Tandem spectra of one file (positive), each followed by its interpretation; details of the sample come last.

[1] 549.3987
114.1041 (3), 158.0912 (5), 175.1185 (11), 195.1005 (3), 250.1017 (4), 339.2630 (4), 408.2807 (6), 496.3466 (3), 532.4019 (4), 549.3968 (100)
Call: [M+H]+ of C30H52N4O5; probably Arg-UDCA, CC(CCC(=O)NC(CCCNC(=N)N)C(=O)O)C1CCC2C3C(O)CC4CC(O)CCC4(C)C3CCC12C or a near isomer. Class: Steroids and steroid derivatives. Retention 5.1 min.
Candidates for C30H52N4O5 [M+H]+, with the chance of each: Arg-UDCA, CC(CCC(=O)NC(CCCNC(=N)N)C(=O)O)C1CCC2C3C(O)CC4CC(O)CCC4(C)C3CCC12C (0.08); Arg-DCA, CC(CCC(=O)NC(CCCNC(=N)N)C(=O)O)C1CCC2C3CCC4CC(O)CCC4(C)C3CC(O)C12C (0.04); something else (0.88)
Peaks: m/z 158.0912 C6H12N3O2+; m/z 175.1185 C6H15N4O2+; m/z 195.1005 C11H15O3+; m/z 408.2807 C22H38N3O4+; m/z 496.3466 C30H46N3O3+; m/z 549.3968 precursor

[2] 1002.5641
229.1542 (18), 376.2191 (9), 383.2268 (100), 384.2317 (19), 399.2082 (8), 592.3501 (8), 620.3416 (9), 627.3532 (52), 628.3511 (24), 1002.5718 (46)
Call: C52H76N9O11+; most likely C52H75N9O11 as [M+H]+. No structure assigned. Retention 4.4 min.
Peaks: m/z 229.1542 C11H21N2O3+

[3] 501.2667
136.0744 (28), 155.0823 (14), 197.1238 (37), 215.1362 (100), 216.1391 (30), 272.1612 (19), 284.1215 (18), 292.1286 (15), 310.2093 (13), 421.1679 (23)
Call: No confident formula. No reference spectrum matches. Retention 3.8 min.

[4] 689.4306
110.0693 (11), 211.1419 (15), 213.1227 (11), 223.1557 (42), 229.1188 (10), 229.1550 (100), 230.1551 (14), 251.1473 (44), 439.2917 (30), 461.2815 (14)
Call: C34H57N8O7+; most likely C34H56N8O7 as [M+H]+. No structure assigned. Retention 3.9 min.
Candidates for C34H56N8O7 [M+H]+, with the chance of each: CC(C)CC(NC(=O)C1CCCN1C(=O)C(CC(C)C)NC(=O)C1CCCN1C(=O)C(CC(C)C)NC(=O)C(N)Cc1cnc[nH]1)C(=O)O (0.28); something else (0.72)
Peaks: m/z 110.0693 C5H8N3+; m/z 211.1419 C11H19N2O2+; m/z 213.1227 C10H17N2O3+

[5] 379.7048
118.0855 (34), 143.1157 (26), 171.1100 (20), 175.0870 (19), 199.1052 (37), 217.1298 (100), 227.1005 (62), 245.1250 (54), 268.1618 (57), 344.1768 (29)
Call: Small ions: 118.0855 C5H12NO2+. No confident formula. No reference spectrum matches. Retention 3.9 min.

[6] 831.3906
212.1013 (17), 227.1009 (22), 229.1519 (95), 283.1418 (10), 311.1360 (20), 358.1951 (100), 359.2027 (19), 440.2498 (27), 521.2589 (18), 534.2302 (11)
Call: Best ion formula, uncertain: C43H55N6O11+. Retention 4.2 min.
Peaks: m/z 212.1013 C9H14N3O3+; m/z 229.1519 C11H21N2O3+; m/z 283.1418 C17H19N2O2+; m/z 311.1360 C18H19N2O3+

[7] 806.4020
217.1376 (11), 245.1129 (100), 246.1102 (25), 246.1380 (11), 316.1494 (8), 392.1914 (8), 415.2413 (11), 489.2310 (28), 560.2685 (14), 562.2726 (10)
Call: Tentatively CC(NC(=O)C(NC(=O)C(N)Cc1ccccc1)C(C)C)C(=O)N1CCCC1C(=O)NC(Cc1ccccc1)C(=O)N1CCCC1C(=O)NC(CCC(=O)O)C(=O)O or a related isomer (C41H55N7O10, [M+H]+). Class: Carboxylic acids and derivatives. This scan alone may not settle the call. Retention 3.9 min.
Candidates for C41H55N7O10 [M+H]+, with the chance of each: CC(NC(=O)C(NC(=O)C(N)Cc1ccccc1)C(C)C)C(=O)N1CCCC1C(=O)NC(Cc1ccccc1)C(=O)N1CCCC1C(=O)NC(CCC(=O)O)C(=O)O (0.55); something else (0.45)
Peaks: m/z 217.1376 C7H17N6O2+

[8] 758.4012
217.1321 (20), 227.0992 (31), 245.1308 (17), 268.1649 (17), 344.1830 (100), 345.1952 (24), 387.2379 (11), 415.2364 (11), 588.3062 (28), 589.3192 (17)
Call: C37H56N7O10+; most likely C37H55N7O10 as [M+H]+. No structure assigned. Class: Carboxylic acids and derivatives. This scan alone may not settle the call. Retention 3.8 min.
Candidates for C37H55N7O10 [M+H]+, with the chance of each: CC(NC(=O)C(N)C(C)C)C(=O)N1CCCC1C(=O)NC(Cc1ccccc1)C(=O)N1CCCC1C(=O)NC(CCC(=O)O)C(=O)NC(C(=O)O)C(C)C (in silico) (0.18); something else (0.82)
Peaks: m/z 217.1321 C13H17N2O+; m/z 245.1308 C19H17+

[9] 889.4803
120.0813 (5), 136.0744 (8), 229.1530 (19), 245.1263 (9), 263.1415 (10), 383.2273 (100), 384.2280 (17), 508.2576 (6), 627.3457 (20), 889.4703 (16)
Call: Tentatively CCC(C)C(NC(=O)C1CCCN1C(=O)CNC(=O)C1CCCN1C(=O)C(Cc1ccccc1)NC(=O)C1CCCN1C(=O)C(Cc1ccc(O)cc1)NC(=O)C(N)C(C)C)C(=O)O or a related isomer (C46H64N8O10, [M+H]+). Class: Carboxylic acids and derivatives. Retention 4.3 min.
Candidates for C46H64N8O10 [M+H]+, with the chance of each: CCC(C)C(NC(=O)C1CCCN1C(=O)CNC(=O)C1CCCN1C(=O)C(Cc1ccccc1)NC(=O)C1CCCN1C(=O)C(Cc1ccc(O)cc1)NC(=O)C(N)C(C)C)C(=O)O (0.38); something else (0.62)
Peaks: m/z 120.0813 C8H10N+; m/z 136.0744 C8H10NO+; m/z 229.1530 C11H21N2O3+; m/z 245.1263 C14H17N2O2+; m/z 889.4703 precursor

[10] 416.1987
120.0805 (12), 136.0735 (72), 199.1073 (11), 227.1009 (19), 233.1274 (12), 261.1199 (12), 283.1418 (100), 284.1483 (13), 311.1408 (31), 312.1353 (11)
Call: Small ions: 120.0805 C8H10N+. Ranked ion formulas (unconfirmed): C18H30N3O8+ (score 0.09, explains 89%). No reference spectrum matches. Retention 4.2 min.

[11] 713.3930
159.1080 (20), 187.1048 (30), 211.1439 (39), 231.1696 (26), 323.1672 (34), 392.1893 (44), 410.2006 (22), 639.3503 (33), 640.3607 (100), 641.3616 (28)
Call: No confident formula. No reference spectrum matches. Retention 4.4 min.

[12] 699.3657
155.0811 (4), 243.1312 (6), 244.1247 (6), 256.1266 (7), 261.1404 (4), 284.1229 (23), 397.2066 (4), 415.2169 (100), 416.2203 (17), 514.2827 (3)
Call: Ranked ion formulas (unconfirmed): C41H49F2N4O4+ (score 0.40, explains 100%). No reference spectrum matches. Retention 3.7 min.

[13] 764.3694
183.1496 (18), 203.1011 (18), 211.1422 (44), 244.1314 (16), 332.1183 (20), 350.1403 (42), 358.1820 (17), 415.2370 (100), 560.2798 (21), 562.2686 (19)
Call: Best ion formula, uncertain: C35H54N7O10S+. Retention 3.8 min.
Candidates for C35H53N7O10S [M+H]+, with the chance of each: CC(C)CC(NC(=O)C1CCCN1C(=O)C(CCS(C)=O)NC(=O)C(NC(=O)C(N)C(C)O)C(C)O)C(=O)NC(Cc1c[nH]c2ccccc12)C(=O)O (in silico) (0.11); CCC(C)C(NC(=O)C1CCCN1C(=O)C(CCS(C)=O)NC(=O)C(NC(=O)C(N)C(C)O)C(C)O)C(=O)NC(Cc1c[nH]c2ccccc12)C(=O)O (in silico) (0.04); something else (0.85)
Peaks: m/z 211.1422 C11H19N2O2+

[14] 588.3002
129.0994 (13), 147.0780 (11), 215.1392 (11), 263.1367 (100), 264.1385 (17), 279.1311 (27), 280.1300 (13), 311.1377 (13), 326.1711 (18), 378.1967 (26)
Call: No confident formula. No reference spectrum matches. Retention 3.7 min.

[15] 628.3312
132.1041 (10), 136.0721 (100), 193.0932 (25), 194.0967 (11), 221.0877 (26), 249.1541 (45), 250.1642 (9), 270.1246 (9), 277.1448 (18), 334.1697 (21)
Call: Tentatively CC(C)CC(NC(=O)C(Cc1ccc(O)cc1)NC(=O)CNC(=O)C(CC(C)C)NC(=O)C(N)Cc1ccc(O)cc1)C(=O)O or a related isomer (C32H45N5O8, [M+H]+). Retention 4.0 min.
Candidates for C32H45N5O8 [M+H]+, with the chance of each: CC(C)CC(NC(=O)C(Cc1ccc(O)cc1)NC(=O)CNC(=O)C(CC(C)C)NC(=O)C(N)Cc1ccc(O)cc1)C(=O)O (0.23); CCC(C)C(NC(=O)CNC(=O)C(Cc1ccc(O)cc1)NC(=O)C(CC(C)C)NC(=O)C(N)Cc1ccc(O)cc1)C(=O)O (in silico) (0.03); something else (0.74)
Peaks: m/z 249.1541 C9H21N4O4+; m/z 277.1448 C17H17N4+; m/z 334.1697 C12H24N5O6+

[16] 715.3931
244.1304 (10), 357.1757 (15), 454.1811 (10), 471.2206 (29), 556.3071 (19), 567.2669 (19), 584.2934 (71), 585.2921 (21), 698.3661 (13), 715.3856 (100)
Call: C31H55N8O11+; most likely C31H54N8O11 as [M+H]+. No structure assigned. This scan alone may not settle the call. Retention 3.6 min.
Peaks: m/z 698.3661 C31H52N7O11+; m/z 715.3856 precursor

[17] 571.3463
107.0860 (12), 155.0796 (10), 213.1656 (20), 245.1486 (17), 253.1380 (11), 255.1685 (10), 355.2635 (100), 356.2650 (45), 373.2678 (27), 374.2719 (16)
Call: The ion is C30H51O10+. This scan alone may not settle the call. Much of the strong signal is not assigned to this ion. Retention 5.0 min.

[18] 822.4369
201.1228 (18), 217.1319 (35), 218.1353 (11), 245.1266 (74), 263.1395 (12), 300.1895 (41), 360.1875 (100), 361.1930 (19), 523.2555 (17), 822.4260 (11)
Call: C42H60N7O10+; most likely C42H59N7O10 as [M+H]+. No structure assigned. Retention 4.2 min.
Candidates for C42H59N7O10 [M+H]+, with the chance of each: CC(C)CC(NC(=O)C(N)CO)C(=O)NC(C(=O)NC(Cc1ccc(O)cc1)C(=O)N1CCCC1C(=O)NC(Cc1ccccc1)C(=O)N1CCCC1C(=O)O)C(C)C (in silico) (0.11); CCC(C)C(NC(=O)C(N)CO)C(=O)NC(C(=O)NC(Cc1ccc(O)cc1)C(=O)N1CCCC1C(=O)NC(Cc1ccccc1)C(=O)N1CCCC1C(=O)O)C(C)C (in silico) (0.04); something else (0.85)
Peaks: m/z 201.1228 C9H17N2O3+; m/z 217.1319 C13H17N2O+; m/z 245.1266 C14H17N2O2+; m/z 263.1395 C19H19O+; m/z 822.4260 precursor

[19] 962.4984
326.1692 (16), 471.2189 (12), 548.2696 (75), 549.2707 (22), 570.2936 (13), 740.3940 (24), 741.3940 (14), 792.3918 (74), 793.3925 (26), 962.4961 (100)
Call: C48H68N9O12+; most likely C48H67N9O12 as [M+H]+. No structure assigned. Retention 4.3 min.
Candidates for C48H67N9O12 [M+H]+, with the chance of each: CC(NC(=O)C(N)C(C)C)C(=O)N1CCCC1C(=O)NC(Cc1ccccc1)C(=O)N1CCCC1C(=O)NC(CCC(=O)O)C(=O)NC(C(=O)NC(Cc1ccccc1)C(=O)NCC(=O)O)C(C)C (in silico) (0.14); something else (0.86)

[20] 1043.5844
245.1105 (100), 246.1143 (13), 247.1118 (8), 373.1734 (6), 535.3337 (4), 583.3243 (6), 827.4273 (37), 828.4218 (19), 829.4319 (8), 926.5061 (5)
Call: Best ion formula, uncertain: C54H79N10O11+. This ion alone may not settle the call. Retention 4.5 min.

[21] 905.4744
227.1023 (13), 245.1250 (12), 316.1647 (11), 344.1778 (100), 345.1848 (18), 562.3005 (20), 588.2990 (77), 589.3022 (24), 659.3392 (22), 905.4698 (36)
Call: Tentatively CC(NC(=O)C(NC(=O)C(N)Cc1ccccc1)C(C)C)C(=O)N1CCCC1C(=O)NC(Cc1ccccc1)C(=O)N1CCCC1C(=O)NC(CCC(=O)O)C(=O)NC(C(=O)O)C(C)C or a related isomer (C46H64N8O11, [M+H]+). Class: Carboxylic acids and derivatives. Retention 4.3 min.
Candidates for C46H64N8O11 [M+H]+, with the chance of each: CC(NC(=O)C(NC(=O)C(N)Cc1ccccc1)C(C)C)C(=O)N1CCCC1C(=O)NC(Cc1ccccc1)C(=O)N1CCCC1C(=O)NC(CCC(=O)O)C(=O)NC(C(=O)O)C(C)C (0.65); something else (0.35)

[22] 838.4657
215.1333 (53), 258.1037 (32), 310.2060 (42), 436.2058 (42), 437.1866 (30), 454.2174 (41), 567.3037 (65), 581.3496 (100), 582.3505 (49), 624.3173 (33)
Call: C38H64N9O12+; most likely C38H63N9O12 as [M+H]+. No structure assigned. This scan alone may not settle the call. Retention 3.6 min.
Candidates for C38H63N9O12 [M+H]+, with the chance of each: CC(C)CC(NC(=O)C(NC(=O)C1CCCN1C(=O)C(CCC(=O)O)NC(=O)C(N)CCC(N)=O)C(C)C)C(=O)NCC(=O)N1CCCC1C(=O)NC(C(=O)O)C(C)C (0.21); something else (0.79)

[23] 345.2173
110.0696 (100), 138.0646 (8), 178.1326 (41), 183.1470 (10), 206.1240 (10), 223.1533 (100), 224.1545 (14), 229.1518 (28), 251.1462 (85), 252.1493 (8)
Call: Probably not a sample metabolite as such: magnesium adduct ion, MgC13H34N2O5Na+. Retention 3.9 min.

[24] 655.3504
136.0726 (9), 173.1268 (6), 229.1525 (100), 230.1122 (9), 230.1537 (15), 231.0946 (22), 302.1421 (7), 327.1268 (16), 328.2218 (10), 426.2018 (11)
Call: Best ion formula, uncertain: C34H48N5O8+. The selected precursor is its M+1 isotope peak. Retention 3.9 min.

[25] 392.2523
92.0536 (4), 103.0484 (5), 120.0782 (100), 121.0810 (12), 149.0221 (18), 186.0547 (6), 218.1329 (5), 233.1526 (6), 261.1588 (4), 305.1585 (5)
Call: C21H34N3O4+; most likely C21H33N3O4 as [M+H]+. No structure assigned. This scan alone may not settle the call. Retention 4.1 min.
Candidates for C21H33N3O4 [M+H]+, with the chance of each: Phe-Ile-Ile, CCC(C)C(NC(=O)C(NC(=O)C(N)Cc1ccccc1)C(C)CC)C(=O)O (0.13); Phe-Leu-Leu, CC(C)CC(NC(=O)C(CC(C)C)NC(=O)C(N)Cc1ccccc1)C(=O)O (0.07); Leu-Phe-Leu, CC(C)CC(N)C(=O)NC(Cc1ccccc1)C(=O)NC(CC(C)C)C(=O)O (0.07); Phe-Leu-Ile, CCC(C)C(NC(=O)C(CC(C)C)NC(=O)C(N)Cc1ccccc1)C(=O)O (0.05); Phe-Ile-Leu, CCC(C)C(NC(=O)C(N)Cc1ccccc1)C(=O)NC(CC(C)C)C(=O)O (0.04); something else (0.64)
Peaks: m/z 103.0484 C3H7N2O2+; m/z 120.0782 C8H10N+; m/z 149.0221 C8H5O3+; m/z 186.0547 C11H8NO2+; m/z 233.1526 C15H21O2+

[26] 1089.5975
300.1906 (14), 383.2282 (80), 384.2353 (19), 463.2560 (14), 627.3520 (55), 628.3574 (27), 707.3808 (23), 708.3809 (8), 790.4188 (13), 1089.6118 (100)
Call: C55H81N10O13+; most likely C55H80N10O13 as [M+H]+. No structure assigned. Retention 4.5 min.
Candidates for C55H80N10O13 [M+H]+, with the chance of each: CCC(C)C(NC(=O)C1CCCN1C(=O)CNC(=O)C1CCCN1C(=O)C(Cc1ccccc1)NC(=O)C1CCCN1C(=O)C(Cc1ccc(O)cc1)NC(=O)C(NC(=O)C(CC(C)C)NC(=O)C(N)CO)C(C)C)C(=O)O (0.50); something else (0.50)

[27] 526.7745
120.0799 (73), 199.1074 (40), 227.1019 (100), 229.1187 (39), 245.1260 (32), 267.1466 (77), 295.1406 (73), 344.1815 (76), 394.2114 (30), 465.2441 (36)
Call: Small ions: 120.0799 C8H10N+. Commonly read as 120.0799 (phenylalanine immonium), though other structures fit. No confident formula. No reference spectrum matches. Retention 4.6 min.

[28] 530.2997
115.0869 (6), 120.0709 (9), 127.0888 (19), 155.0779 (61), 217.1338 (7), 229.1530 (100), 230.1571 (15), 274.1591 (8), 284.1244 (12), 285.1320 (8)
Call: Tentatively CCC(C)C(NC(=O)C1CCCN1C(=O)CNC(=O)C1CCCN1C(=O)C(N)Cc1ccccc1)C(=O)O or a related isomer (C27H39N5O6, [M+H]+). This scan alone may not settle the call. Retention 3.9 min.
Candidates for C27H39N5O6 [M+H]+, with the chance of each: CCC(C)C(NC(=O)C1CCCN1C(=O)CNC(=O)C1CCCN1C(=O)C(N)Cc1ccccc1)C(=O)O (0.33); CC(C)CC(NC(=O)C1CCCN1C(=O)CNC(=O)C1CCCN1C(=O)C(N)Cc1ccccc1)C(=O)O (in silico) (0.07); CCC(C)C(NC(=O)C1CCCN1C(=O)C(Cc1ccccc1)NC(=O)C1CCCN1C(=O)CN)C(=O)O (0.03); something else (0.57)
Peaks: m/z 115.0869 C5H11N2O+; m/z 217.1338 C13H17N2O+; m/z 229.1530 C11H21N2O3+; m/z 274.1591 C20H20N+

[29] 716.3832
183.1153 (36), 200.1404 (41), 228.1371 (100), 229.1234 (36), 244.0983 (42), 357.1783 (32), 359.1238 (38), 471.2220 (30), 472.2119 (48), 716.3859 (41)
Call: C31H54N7O12+; most likely C31H53N7O12 as [M+H]+. No structure assigned. This scan alone may not settle the call. Retention 3.7 min.
Peaks: m/z 183.1153 C14H15+; m/z 200.1404 C14H18N+

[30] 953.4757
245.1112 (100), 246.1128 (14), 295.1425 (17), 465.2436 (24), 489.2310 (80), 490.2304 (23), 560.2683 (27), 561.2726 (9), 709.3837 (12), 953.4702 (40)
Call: Best ion formula, uncertain: C50H65N8O11+. Retention 4.3 min.
Candidates for C50H64N8O11 [M+H]+, with the chance of each: CC(NC(=O)C(NC(=O)C(Cc1ccccc1)NC(=O)C(N)Cc1ccccc1)C(C)C)C(=O)N1CCCC1C(=O)NC(Cc1ccccc1)C(=O)N1CCCC1C(=O)NC(CCC(=O)O)C(=O)O (in silico) (0.12); something else (0.88)

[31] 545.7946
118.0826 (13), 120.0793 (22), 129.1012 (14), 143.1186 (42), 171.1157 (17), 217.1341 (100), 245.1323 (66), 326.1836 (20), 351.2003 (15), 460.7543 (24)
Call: Small ions: 171.1157 C13H15+. No confident formula. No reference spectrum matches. Retention 3.9 min.

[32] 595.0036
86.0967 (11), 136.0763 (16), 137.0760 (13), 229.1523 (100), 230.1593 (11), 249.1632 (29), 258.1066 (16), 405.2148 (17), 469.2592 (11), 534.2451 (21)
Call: Small ions: 86.0967 C5H12N+. No confident formula. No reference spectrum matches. Retention 4.4 min.

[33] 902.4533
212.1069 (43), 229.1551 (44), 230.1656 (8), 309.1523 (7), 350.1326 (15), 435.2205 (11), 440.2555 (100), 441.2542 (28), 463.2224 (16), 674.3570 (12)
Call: Best ion formula, uncertain: C42H64N9O13+. This scan alone may not settle the call. Retention 3.8 min.
Candidates for C42H63N9O13 [M+H]+, with the chance of each: CCC(C)C(NC(=O)C1CCCN1C(=O)C(CC(N)=O)NC(=O)C1CCCN1C(=O)C(NC(=O)C(CC(=O)O)NC(=O)C(CO)NC(=O)C(N)Cc1ccccc1)C(C)CC)C(=O)O (0.11); something else (0.89)

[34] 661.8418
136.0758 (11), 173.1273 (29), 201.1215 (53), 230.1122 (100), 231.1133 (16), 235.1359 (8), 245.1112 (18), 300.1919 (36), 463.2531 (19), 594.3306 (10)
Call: No confident formula. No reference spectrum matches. Retention 4.3 min.

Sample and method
Organism or sample type: Mus musculus
Mass spectrometer: maXis
Preparation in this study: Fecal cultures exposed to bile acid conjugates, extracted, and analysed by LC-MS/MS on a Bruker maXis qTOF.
Material: fecal culture
Method: LC-MS maXis
Treatment: Ile-conjugated bile acid
Dose: 25 uM
Project: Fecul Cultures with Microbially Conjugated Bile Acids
